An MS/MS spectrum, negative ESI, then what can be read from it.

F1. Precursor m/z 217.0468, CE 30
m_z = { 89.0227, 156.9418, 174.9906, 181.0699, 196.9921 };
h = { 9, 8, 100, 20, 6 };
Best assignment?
Tentative composition C6H14ClO6-. The spectrum may be mixed. It comes off at 0.6 min.

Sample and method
Species: Homo sapiens
Mass spectrometer: Thermo Q Exactive Plus Orbitrap
Study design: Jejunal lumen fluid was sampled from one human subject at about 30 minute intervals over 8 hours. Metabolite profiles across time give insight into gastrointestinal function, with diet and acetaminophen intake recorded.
Method: CSH, negative mode
Material: jejunum lumen supernatant
Time: time point 5
This injection: factor: Time point 5
Project: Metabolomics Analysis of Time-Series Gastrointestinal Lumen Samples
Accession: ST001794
